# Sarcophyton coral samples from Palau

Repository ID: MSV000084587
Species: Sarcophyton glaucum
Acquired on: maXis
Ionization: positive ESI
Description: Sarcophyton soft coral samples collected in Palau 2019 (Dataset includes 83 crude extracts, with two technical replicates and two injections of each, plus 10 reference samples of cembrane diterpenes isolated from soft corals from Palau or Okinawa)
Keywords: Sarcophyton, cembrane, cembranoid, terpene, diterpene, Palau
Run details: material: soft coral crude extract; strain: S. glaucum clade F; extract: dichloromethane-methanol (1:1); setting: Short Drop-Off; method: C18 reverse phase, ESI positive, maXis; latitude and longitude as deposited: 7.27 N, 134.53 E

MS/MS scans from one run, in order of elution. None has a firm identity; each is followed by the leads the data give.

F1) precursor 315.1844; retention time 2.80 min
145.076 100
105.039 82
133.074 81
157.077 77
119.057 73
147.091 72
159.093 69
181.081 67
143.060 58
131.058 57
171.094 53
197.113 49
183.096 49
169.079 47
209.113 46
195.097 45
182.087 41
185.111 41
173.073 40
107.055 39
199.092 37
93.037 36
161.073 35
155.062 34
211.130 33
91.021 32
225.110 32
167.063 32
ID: Small ions: 145.076 C9H9N2+, 143.060 C9H7N2+.

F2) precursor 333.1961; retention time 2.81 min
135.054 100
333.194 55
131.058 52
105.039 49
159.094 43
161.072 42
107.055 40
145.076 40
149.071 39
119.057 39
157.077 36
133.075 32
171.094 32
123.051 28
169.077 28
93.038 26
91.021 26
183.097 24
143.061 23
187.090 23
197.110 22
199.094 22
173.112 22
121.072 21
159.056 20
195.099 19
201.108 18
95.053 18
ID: Small ions: 145.076 C9H9N2+, 143.061 C9H7N2+.

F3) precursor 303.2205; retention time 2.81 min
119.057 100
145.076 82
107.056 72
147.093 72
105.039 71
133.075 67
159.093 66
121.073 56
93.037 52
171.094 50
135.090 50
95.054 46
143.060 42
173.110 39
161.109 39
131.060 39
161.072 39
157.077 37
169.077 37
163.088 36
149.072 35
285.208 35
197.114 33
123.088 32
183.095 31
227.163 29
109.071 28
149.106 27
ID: Unassigned.

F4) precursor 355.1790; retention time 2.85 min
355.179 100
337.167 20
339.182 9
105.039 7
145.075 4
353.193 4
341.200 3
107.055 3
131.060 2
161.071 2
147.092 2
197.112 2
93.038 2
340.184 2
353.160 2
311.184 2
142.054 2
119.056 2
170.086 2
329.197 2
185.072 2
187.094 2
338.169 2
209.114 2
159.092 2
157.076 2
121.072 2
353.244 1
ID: Precursor loses H2O to 337.167. Small ions: 157.076 C10H9N2+, 131.060 C8H7N2+.

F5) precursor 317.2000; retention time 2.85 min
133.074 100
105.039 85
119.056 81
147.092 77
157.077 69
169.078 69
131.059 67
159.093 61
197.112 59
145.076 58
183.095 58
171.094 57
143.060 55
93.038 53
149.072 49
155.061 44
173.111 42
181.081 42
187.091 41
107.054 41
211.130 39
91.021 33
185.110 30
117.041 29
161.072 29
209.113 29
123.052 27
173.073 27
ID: Small ions: 145.076 C9H9N2+, 143.060 C9H7N2+.

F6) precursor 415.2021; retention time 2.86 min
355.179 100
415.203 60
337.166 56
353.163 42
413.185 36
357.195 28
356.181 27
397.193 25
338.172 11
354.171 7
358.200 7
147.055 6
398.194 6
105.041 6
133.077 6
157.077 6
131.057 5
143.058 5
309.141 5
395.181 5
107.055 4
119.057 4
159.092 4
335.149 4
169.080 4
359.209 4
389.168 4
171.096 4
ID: Tentative formulas, best first: C23H28FN2O4+ 0.86. If right, neutral C23H27FN2O4, [M+H]+. If C23H28FN2O4+: fragments: 397.193 C23H26FN2O3+, 354.171 C21H24NO4+, 309.141 C19H18FN2O+, 147.055 C8H7N2O+, 133.077 C5H10FN2O+.

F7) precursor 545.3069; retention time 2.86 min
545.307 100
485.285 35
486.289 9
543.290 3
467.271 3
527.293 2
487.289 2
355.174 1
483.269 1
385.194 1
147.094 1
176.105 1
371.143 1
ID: Tentative formulas, best first: C30H45N2O5S+ 0.09. Precursor loses C2H4O2 to 485.285.

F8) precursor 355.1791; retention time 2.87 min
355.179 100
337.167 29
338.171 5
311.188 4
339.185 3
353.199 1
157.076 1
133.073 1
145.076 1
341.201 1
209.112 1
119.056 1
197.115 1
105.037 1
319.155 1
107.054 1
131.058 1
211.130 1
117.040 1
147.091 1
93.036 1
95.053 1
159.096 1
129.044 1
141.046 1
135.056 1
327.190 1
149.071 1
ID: Tentative formulas, best first: C17H28N2O4P+ 0.42; C18H28ClN2O3+ 0.13. Precursor loses H2O to 337.167, CO2 to 311.188.
